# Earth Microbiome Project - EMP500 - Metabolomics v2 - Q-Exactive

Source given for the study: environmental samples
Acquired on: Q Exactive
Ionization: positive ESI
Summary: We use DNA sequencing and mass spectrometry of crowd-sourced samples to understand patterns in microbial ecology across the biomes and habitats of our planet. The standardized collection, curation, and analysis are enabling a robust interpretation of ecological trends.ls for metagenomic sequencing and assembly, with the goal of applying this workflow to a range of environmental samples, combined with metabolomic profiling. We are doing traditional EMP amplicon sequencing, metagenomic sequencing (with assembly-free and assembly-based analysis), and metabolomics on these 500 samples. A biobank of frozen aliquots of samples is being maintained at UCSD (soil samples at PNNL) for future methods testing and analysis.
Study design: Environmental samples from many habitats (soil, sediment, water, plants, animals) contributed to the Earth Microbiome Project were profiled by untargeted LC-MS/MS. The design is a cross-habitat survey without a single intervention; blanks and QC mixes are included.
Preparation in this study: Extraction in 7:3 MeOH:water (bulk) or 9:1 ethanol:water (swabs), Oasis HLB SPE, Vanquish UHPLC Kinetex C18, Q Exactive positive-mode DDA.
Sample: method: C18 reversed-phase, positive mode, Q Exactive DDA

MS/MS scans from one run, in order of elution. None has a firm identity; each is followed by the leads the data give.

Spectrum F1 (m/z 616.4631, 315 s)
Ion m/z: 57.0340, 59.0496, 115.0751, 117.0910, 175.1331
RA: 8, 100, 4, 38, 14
annotation: C3H5O+, C3H7O+, C6H11O2+, C6H13O2+, C9H19O3+
Result: Likely PPG (10), CC(O)COC(C)COC(C)COC(C)COC(C)COC(C)COC(C)COC(C)COC(C)COC(C)CO (C30H62O11, [M+NH4]+).
Ranked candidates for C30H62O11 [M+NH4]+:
- PPG (10), CC(O)COC(C)COC(C)COC(C)COC(C)COC(C)COC(C)COC(C)COC(C)COC(C)CO (0.81)
- CC(O)COC(C)COC(C)COC(C)COC(C)COCC(C)OCC(C)OCC(C)OCC(C)OCC(C)O (0.06)
- something else (0.13)

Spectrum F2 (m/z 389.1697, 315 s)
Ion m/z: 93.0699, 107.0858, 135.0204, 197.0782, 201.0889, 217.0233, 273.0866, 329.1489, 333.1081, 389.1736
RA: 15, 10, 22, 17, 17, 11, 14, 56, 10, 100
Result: Ranked ion formulas (unconfirmed): C16H31NaO7P+ (score 0.19, explains 92%). Precursor loses C4H8 to 333.1081, C2H4O2 to 329.1489. Low-mass fragments fit 107.0858 C8H11+, 93.0699 C7H9+.

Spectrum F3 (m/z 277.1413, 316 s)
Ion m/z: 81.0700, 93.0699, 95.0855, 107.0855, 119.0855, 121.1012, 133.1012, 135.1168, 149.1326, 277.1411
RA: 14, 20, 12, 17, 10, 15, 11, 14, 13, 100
annotation: C6H9+, C7H9+, C7H11+, C8H11+, C9H11+, C9H13+, C10H13+, C10H15+, C11H17+, precursor
Result: C14H22NaO4+; most likely C14H22O4 as [M+Na]+. No structure assigned.

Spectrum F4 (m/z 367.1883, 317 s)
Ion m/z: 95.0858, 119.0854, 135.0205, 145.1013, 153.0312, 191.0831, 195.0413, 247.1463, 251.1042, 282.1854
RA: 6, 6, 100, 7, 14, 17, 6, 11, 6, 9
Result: Ranked ion formulas (unconfirmed): C16H32O7P+ (score 0.15, explains 87%). Low-mass fragments fit 145.1013 C11H13+, 119.0854 C9H11+, 95.0858 C7H11+.

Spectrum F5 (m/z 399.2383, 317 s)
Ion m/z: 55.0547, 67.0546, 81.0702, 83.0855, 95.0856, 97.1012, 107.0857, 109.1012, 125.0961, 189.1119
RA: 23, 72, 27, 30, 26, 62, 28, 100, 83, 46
annotation: C4H7+, C5H7+, C6H9+, C6H11+, C7H11+, C7H13+, C8H11+, C8H13+, C8H13O+, C9H17O4+
Result: C21H35O7+; most likely C21H34O7 as [M+H]+. No structure assigned. A better scan would help confirm this.

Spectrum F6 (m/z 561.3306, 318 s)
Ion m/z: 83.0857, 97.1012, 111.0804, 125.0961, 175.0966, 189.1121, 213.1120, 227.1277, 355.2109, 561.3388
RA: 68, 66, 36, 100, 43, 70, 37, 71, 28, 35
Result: Low-mass fragments fit 125.0961 C8H13O+, 111.0804 C7H11O+, 97.1012 C7H13+, 83.0857 C6H11+.

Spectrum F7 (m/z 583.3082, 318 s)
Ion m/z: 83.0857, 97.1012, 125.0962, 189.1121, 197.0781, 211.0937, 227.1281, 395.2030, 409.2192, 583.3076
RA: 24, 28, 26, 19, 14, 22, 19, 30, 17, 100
annotation: C6H11+, C7H13+, C8H13O+, C9H17O4+, C8H14NaO4+, C9H16NaO4+, C12H19O4+, C19H32NaO7+, C20H34NaO7+, precursor
Result: Tentative composition C28H48NaO11+.

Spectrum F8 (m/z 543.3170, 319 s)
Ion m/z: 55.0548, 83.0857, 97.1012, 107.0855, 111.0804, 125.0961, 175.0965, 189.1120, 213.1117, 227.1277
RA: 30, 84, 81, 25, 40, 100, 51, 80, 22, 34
annotation: C4H7+, C6H11+, C7H13+, C8H11+, C7H11O+, C8H13O+, C8H15O4+, C9H17O4+, C11H17O4+, C12H19O4+
Result: Tentative composition C28H47O10+. A better scan would help confirm this.

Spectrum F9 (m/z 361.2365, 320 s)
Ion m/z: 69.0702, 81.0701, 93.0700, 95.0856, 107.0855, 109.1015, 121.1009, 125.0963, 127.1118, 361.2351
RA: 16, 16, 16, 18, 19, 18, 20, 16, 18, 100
annotation: C5H9+, C6H9+, C7H9+, C7H11+, C8H11+, C8H13+, C9H13+, C8H13O+, C8H15O+, precursor
Result: Tentative composition C20H34NaO4+.

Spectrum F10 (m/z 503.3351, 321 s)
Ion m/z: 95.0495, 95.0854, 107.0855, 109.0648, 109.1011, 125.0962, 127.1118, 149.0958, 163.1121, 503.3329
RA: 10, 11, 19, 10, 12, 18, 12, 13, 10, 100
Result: Ranked ion formulas (unconfirmed): C30H47O6+ (score 0.32, explains 90%). Low-mass fragments fit 163.1121 C11H15O+, 149.0958 C10H13O+, 127.1118 C8H15O+, 125.0962 C8H13O+, 109.1011 C8H13+, 109.0648 C7H9O+, 107.0855 C8H11+, 95.0854 C7H11+, 95.0495 C6H7O+.

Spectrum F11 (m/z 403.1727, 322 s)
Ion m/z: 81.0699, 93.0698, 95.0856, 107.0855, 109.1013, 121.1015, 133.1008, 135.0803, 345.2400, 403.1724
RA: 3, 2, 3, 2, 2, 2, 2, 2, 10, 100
annotation: C6H9+, C7H9+, C7H11+, C8H11+, C8H13+, C9H13+, C10H13+, C9H11O+, -, precursor
Result: C20H28NaO7+; most likely C20H28O7 as [M+Na]+. No structure assigned.

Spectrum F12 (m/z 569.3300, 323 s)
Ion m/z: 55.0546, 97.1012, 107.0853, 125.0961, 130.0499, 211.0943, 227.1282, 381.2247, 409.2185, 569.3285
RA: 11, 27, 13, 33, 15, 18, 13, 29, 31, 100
annotation: C4H7+, C7H13+, C8H11+, C8H13O+, -, C9H16NaO4+, C12H19O4+, C19H34NaO6+, C20H34NaO7+, precursor
Result: Tentative composition C28H50NaO10+.

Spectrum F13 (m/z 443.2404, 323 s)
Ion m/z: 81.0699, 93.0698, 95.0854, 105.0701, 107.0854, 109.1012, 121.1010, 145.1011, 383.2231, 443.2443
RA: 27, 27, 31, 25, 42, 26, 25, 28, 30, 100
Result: Low-mass fragments fit 145.1011 C11H13+, 121.1010 C9H13+, 109.1012 C8H13+, 107.0854 C8H11+, 105.0701 C8H9+, 95.0854 C7H11+, 93.0698 C7H9+, 81.0699 C6H9+.

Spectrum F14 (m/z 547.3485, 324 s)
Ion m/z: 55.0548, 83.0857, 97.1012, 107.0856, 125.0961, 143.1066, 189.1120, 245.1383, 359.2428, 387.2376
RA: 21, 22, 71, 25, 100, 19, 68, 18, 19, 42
annotation: C4H7+, C6H11+, C7H13+, C8H11+, C8H13O+, C8H15O2+, C9H17O4+, C12H21O5+, C19H35O6+, C20H35O7+
Result: C28H51O10+; most likely C28H50O10 as [M+H]+. No structure assigned.

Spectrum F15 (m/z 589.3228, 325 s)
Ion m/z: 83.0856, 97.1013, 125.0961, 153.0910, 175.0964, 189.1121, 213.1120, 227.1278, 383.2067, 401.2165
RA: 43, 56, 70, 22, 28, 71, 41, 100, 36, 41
annotation: C6H11+, C7H13+, C8H13O+, C9H13O2+, C8H15O4+, C9H17O4+, C11H17O4+, C12H19O4+, C20H31O7+, C20H33O8+
Result: Tentative composition C29H49O12+.

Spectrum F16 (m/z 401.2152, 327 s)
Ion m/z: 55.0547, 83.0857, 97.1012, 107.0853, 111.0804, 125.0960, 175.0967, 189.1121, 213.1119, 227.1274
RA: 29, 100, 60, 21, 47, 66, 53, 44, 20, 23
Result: Low-mass fragments fit 125.0960 C8H13O+, 111.0804 C7H11O+, 107.0853 C8H11+, 97.1012 C7H13+, 83.0857 C6H11+, 55.0547 C4H7+.

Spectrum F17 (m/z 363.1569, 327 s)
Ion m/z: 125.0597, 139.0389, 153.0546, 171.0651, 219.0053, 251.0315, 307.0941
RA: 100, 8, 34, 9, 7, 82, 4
annotation: C7H9O2+, C7H7O3+, C8H9O3+, C8H11O4+, C7H8O6P+, C8H12O7P+, C12H20O7P+ (C4H8 lost)
Result: C16H28O7P+; most likely C16H27O7P as [M+H]+. No structure assigned.

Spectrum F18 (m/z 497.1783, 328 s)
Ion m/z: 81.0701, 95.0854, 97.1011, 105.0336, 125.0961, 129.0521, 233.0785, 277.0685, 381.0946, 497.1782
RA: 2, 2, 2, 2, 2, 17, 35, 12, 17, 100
annotation: C6H9+, C7H11+, C7H13+, C7H5O+, C8H13O+, C4H10NaO3+, C11H14NaO4+, C12H14NaO6+, C19H18NaO7+, precursor
Result: Tentative composition C25H30NaO9+. A better scan would help confirm this.

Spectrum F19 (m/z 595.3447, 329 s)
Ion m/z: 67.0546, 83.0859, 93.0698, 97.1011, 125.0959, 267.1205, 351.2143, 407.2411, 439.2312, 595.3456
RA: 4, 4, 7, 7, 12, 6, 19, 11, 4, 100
annotation: C5H7+, C6H11+, C7H9+, C7H13+, C8H13O+, C12H20NaO5+, C18H32NaO5+, C21H36NaO6+, -, precursor
Result: C30H52NaO10+; most likely C30H52O10 as [M+Na]+. No structure assigned. A better scan would help confirm this.

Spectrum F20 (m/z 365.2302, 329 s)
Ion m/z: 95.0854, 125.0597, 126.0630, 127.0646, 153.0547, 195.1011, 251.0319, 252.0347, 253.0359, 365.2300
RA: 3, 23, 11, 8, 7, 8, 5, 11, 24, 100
annotation: C7H11+, C7H9O2+, -, -, C8H9O3+, C11H15O3+, -, -, -, precursor
Result: Tentative composition C19H34NaO5+. This ion alone may not settle the call.

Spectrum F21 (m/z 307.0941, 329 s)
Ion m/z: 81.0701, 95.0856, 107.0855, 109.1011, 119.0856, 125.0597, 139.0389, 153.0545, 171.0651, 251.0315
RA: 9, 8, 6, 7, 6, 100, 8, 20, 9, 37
annotation: C6H9+, C7H11+, C8H11+, -, C9H11+, C7H9O2+, C7H7O3+, C8H9O3+, C8H11O4+, C13H8NaO4+ (C4H8 lost)
Result: C17H16NaO4+; most likely C17H16O4 as [M+Na]+. No structure assigned. A better scan would help confirm this.

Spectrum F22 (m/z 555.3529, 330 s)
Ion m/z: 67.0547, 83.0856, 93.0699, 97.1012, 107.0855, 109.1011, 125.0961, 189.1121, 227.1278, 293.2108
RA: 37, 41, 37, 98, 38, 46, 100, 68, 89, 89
annotation: C5H7+, C6H11+, C7H9+, C7H13+, C8H11+, C8H13+, C8H13O+, C9H17O4+, C12H19O4+, C18H29O3+
Result: Tentative composition C30H51O9+.

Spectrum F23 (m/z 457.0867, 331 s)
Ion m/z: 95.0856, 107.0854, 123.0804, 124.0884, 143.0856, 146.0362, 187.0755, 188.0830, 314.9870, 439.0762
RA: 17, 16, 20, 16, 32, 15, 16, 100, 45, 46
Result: Ranked ion formulas (unconfirmed): C21H22BrN4O3+ (score 0.29, explains 100%). Precursor loses H2O to 439.0762. Low-mass fragments fit 143.0856 C11H11+, 123.0804 C8H11O+, 107.0854 C8H11+, 95.0856 C7H11+.

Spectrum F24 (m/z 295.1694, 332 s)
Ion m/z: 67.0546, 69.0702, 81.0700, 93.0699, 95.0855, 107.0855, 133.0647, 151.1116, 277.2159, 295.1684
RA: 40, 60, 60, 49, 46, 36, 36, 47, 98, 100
annotation: C5H7+, C5H9+, C6H9+, C7H9+, C7H11+, C8H11+, C9H9O+, C10H15O+, -, precursor
Result: Composition C20H23O2+; not identified further. A better scan would help confirm this.

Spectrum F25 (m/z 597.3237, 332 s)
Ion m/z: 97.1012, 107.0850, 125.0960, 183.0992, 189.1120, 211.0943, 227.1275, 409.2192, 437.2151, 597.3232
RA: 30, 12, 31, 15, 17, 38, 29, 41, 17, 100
annotation: C7H13+, C8H11+, C8H13O+, C8H16NaO3+, C9H17O4+, C9H16NaO4+, C12H19O4+, C20H34NaO7+, C21H34NaO8+, precursor
Result: Tentative composition C29H50NaO11+.

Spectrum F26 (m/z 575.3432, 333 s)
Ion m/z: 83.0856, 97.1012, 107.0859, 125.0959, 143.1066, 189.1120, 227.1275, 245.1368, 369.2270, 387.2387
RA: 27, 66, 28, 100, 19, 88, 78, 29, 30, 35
annotation: C6H11+, C7H13+, C8H11+, C8H13O+, C8H15O2+, C9H17O4+, C12H19O4+, -, C20H33O6+, C20H35O7+
Result: Tentative composition C29H51O11+.

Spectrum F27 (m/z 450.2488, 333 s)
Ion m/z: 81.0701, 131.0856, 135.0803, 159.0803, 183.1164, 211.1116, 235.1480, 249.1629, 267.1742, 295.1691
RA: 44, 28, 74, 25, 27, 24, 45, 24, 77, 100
annotation: C6H9+, C10H11+, C9H11O+, C11H11O+, C14H15+, C15H15O+, C18H19+, -, C19H23O+, -
Result: C24H36NO7+; most likely C24H32O7 as [M+NH4]+. No structure assigned.

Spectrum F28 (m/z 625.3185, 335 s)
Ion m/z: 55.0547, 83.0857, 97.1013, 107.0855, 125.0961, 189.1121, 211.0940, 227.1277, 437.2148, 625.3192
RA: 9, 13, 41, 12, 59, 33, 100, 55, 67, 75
annotation: C4H7+, C6H11+, C7H13+, C8H11+, C8H13O+, C9H17O4+, C9H16NaO4+, C12H19O4+, C21H34NaO8+, precursor
Result: Tentative composition C30H50NaO12+.

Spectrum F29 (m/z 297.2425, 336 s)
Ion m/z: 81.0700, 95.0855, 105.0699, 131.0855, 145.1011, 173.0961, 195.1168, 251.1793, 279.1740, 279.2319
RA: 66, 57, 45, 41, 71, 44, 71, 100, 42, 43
annotation: C6H9+, C7H11+, C8H9+, C10H11+, C11H13+, -, -, -, -, C18H31O2+ (H2O lost)
Result: Composition C18H33O3+; not identified further.

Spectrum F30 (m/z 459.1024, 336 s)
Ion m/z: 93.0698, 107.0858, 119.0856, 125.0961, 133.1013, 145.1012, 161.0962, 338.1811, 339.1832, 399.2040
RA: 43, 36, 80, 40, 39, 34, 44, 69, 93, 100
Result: Low-mass fragments fit 145.1012 C11H13+, 133.1013 C10H13+, 125.0961 C8H13O+, 119.0856 C9H11+, 107.0858 C8H11+, 93.0698 C7H9+.

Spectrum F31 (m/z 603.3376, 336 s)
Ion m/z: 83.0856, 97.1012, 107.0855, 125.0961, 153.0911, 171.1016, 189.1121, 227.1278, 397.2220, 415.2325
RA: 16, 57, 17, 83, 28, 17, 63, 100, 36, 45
annotation: C6H11+, C7H13+, C8H11+, C8H13O+, C9H13O2+, C9H15O3+, C9H17O4+, C12H19O4+, C21H33O7+, C21H35O8+
Result: Tentative composition C30H51O12+.

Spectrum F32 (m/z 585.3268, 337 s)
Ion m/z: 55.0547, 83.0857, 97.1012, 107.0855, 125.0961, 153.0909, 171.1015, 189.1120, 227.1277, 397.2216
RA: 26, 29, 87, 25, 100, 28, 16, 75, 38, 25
annotation: C4H7+, C6H11+, C7H13+, C8H11+, C8H13O+, C9H13O2+, C9H15O3+, C9H17O4+, C12H19O4+, C21H33O7+
Result: Tentative composition C30H49O11+.

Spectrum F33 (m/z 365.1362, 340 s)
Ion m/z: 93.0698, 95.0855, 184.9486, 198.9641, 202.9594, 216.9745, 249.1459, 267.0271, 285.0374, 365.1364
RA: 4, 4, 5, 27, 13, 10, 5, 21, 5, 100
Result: Tentative composition C20H22NaO5+. A better scan would help confirm this.

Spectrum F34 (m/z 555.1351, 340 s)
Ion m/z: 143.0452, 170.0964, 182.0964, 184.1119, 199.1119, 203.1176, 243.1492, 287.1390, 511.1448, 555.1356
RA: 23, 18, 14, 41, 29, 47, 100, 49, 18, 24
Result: Precursor loses CO2 to 511.1448. Low-mass fragments fit 170.0964 C12H12N+, 143.0452 C5H7N2O3+.
